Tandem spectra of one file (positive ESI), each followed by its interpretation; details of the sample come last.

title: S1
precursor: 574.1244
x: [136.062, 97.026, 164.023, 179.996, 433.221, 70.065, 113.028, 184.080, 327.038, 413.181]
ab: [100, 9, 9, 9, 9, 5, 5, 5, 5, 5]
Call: C19H25N7O12P+; most likely C19H24N7O12P as [M+H]+. No structure assigned. (p = 0.94). Observed at 5.7 min.
Structure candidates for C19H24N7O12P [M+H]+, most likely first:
Nc1ncnc2c1ncn2C1OC(CO)C(OP(=O)(O)OCC2OC(n3ccc(=O)[nH]c3=O)C(O)C2O)C1O: 0.25
Uridylyladenosine, Nc1ncnc2c1ncn2C1OC(COP(=O)(O)OC2C(CO)OC(n3ccc(=O)[nH]c3=O)C2O)C(O)C1O: 0.17
none of these: 0.58
Fragment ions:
70.065: C4H8N+
413.181: C16H25N6O7+

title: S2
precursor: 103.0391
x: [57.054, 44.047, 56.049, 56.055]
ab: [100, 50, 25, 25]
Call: Best ion formula, uncertain: C4H7O3+. Much of the strong signal is not assigned to this ion. Observed at 5.8 min.

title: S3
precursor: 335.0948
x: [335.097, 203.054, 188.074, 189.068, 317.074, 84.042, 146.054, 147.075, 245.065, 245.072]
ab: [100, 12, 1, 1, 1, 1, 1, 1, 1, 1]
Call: Best ion formula, uncertain: C12H16N4NaO6+. Another ion of the same compound would help confirm this. (p = 0.58). Observed at 5.8 min.
Fragment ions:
84.042: C2H7NNaO+
147.075: C5H11N2O3+
203.054: C7H8N4NaO2+
335.097: C12H16N4NaO6+ (precursor)

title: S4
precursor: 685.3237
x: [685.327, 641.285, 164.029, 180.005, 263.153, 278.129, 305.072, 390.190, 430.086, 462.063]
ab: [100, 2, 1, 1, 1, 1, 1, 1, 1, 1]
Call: Formula: undetermined. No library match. Observed at 5.8 min.

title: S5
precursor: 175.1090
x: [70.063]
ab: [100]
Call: Best ion formula, uncertain: C7H15N2O3+. A better scan would help confirm this. Observed at 5.8 min.

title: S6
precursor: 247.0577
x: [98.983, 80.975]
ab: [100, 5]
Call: Tentatively glycero-3-phospho-(1'-glycerol), O=P(O)(OCC(O)CO)OCC(O)CO (C6H15O8P, [M+H]+). (p = 0.69). Observed at 5.8 min.
Structure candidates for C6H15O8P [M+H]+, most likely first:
glycero-3-phospho-(1'-glycerol), O=P(O)(OCC(O)CO)OCC(O)CO: 0.69
O=P(O)(OCC(O)CO)OC(CO)CO: 0.04
none of these: 0.27
Fragment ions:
80.975: H2O3P+
98.983: H4O4P+

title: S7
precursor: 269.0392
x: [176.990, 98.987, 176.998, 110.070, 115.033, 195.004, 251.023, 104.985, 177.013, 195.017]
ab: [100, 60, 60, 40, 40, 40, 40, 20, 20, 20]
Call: The ion is C6H15NaO8P+. Another ion of the same compound would help confirm this. Observed at 5.8 min.

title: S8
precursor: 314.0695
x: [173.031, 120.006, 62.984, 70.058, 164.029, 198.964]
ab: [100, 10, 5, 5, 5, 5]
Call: Formula: undetermined. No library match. Observed at 5.8 min.

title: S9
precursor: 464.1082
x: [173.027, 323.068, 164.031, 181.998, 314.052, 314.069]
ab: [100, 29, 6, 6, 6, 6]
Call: Tentative formulas, best first: C23H18N3O8+, score 0.08. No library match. Observed at 5.8 min.

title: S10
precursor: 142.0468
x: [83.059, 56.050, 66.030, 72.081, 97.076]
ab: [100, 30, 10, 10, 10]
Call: The ion is C4H9NNaO3+. Another ion of the same compound would help confirm this. Much of the strong signal is not assigned to this ion. Observed at 5.8 min.

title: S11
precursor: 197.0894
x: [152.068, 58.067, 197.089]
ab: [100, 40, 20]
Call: C7H14N2NaO3+; most likely C7H14N2O3 as [M+Na]+. No structure assigned. Class: Carboxylic acids and derivatives. Another ion of the same compound would help confirm this. (p = 0.91). Observed at 5.8 min.
Fragment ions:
152.068: C6H11NNaO2+ (CH3NO lost)
197.089: C7H14N2NaO3+ (precursor)

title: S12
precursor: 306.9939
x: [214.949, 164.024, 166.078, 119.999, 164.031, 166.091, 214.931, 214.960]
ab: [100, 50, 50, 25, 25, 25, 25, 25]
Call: Best ion formula, uncertain: C6H14KNaO8P+. Another ion of the same compound would help confirm this. Observed at 5.8 min.

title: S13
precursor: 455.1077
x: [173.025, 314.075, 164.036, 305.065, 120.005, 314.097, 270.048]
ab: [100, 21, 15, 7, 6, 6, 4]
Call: Tentative formulas, best first: C14H23N4O11S+, score 0.11. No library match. Observed at 5.8 min.

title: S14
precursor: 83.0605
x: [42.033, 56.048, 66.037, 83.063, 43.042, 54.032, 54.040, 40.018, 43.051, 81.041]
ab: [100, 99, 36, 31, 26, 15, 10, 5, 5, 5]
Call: The ion is C4H7N2+. Possibly formed in the source. Observed at 5.8 min.

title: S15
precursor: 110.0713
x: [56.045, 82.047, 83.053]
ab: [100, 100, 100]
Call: Best ion formula, uncertain: C5H8N3+. Much of the strong signal is not assigned to this ion. Observed at 5.8 min.

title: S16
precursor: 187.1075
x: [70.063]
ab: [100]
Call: Best ion formula, uncertain: C8H15N2O3+. Observed at 5.8 min.

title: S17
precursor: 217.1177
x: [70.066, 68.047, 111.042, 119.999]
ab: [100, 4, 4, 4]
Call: Best ion formula, uncertain: C9H17N2O4+. Class: Carboxylic acids and derivatives. (p = 0.87). Observed at 5.8 min.
Fragment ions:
70.066: C4H8N+
111.042: C6H7O2+

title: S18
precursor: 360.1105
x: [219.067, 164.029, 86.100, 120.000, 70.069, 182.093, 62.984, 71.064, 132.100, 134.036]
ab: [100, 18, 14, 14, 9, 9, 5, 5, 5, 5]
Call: Best ion formula, uncertain: C14H19N5NaO3S+. Another ion of the same compound would help confirm this. (p = 0.80). Observed at 5.8 min.
Fragment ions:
62.984: C2NaO+

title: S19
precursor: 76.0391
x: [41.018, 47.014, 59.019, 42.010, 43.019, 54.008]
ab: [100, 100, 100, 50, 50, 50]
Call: Best ion formula, uncertain: C2H6NO2+. Much of the strong signal is not assigned to this ion. Observed at 5.8 min.

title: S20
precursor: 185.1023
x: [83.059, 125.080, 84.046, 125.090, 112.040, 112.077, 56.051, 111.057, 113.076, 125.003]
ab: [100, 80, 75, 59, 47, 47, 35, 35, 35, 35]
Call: Neutral losses: C2H4O2 to 125.080. Low-mass fragments fit 112.040 C5H6NO2+. Formula: undetermined. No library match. Observed at 5.8 min.

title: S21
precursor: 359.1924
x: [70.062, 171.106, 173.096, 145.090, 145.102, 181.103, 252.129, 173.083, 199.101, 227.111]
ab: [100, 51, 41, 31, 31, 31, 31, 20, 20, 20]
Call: Low-mass fragments fit 145.102 C11H13+. Formula: undetermined. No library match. Observed at 5.9 min.

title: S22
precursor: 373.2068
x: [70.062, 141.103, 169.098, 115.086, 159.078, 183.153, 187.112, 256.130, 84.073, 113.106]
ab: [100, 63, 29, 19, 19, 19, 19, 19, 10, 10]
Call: Best ion formula, uncertain: C16H29N4O6+. (p = 0.65). Observed at 5.9 min.
Fragment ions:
113.106: C6H13N2+
115.086: C5H11N2O+
141.103: C7H13N2O+
169.098: C8H13N2O2+
187.112: C13H15O+
256.130: C11H18N3O4+

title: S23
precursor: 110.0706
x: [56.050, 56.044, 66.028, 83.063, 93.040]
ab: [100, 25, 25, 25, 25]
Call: C5H8N3+; most likely C5H7N3 as [M+H]+. No structure assigned. A better scan would help confirm this. (p = 0.84). Observed at 5.9 min.
Structure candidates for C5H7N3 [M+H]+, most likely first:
3,4-diaminopyridine, N=c1cc[nH]cc1N: 0.25
none of these: 0.75
Fragment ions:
56.050: C3H6N+ (C2H2N2 lost)

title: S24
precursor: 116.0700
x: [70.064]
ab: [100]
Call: The ion is C5H10NO2+. A better scan would help confirm this. Observed at 5.9 min.

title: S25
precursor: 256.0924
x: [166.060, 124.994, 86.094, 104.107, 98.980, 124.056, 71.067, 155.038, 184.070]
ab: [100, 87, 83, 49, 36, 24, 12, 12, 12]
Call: Best ion formula, uncertain: C8H19NO6P+. Much of the strong signal is not assigned to this ion. Observed at 5.9 min.

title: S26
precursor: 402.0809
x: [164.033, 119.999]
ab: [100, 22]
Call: Tentative formulas, best first: C11H22N3O9P2+, score 0.12. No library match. Observed at 5.9 min.

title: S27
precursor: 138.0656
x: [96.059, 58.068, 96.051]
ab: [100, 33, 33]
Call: Best ion formula, uncertain: C6H8N3O+. A better scan would help confirm this. Much of the strong signal is not assigned to this ion. Observed at 5.9 min.

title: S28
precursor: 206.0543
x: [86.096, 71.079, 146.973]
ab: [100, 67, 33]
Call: The ion is C5H14NNaO4P+. Another ion of the same compound would help confirm this. (p = 0.98). Observed at 5.9 min.
Fragment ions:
86.096: C5H12N+

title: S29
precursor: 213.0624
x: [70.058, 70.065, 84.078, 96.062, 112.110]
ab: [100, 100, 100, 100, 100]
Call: Best ion formula, uncertain: C7H14KN2O3+. Another ion of the same compound would help confirm this. Much of the strong signal is not assigned to this ion. Observed at 5.9 min.

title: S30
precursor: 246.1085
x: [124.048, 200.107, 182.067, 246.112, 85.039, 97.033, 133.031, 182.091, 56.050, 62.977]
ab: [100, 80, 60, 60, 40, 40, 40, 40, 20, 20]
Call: Best ion formula, uncertain: C12H17NNaO3+. Another ion of the same compound would help confirm this. Much of the strong signal is not assigned to this ion. Observed at 5.9 min.

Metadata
Species: Homo sapiens
Acquired on: ABI Sciex 6600 TripleTOF
Sample: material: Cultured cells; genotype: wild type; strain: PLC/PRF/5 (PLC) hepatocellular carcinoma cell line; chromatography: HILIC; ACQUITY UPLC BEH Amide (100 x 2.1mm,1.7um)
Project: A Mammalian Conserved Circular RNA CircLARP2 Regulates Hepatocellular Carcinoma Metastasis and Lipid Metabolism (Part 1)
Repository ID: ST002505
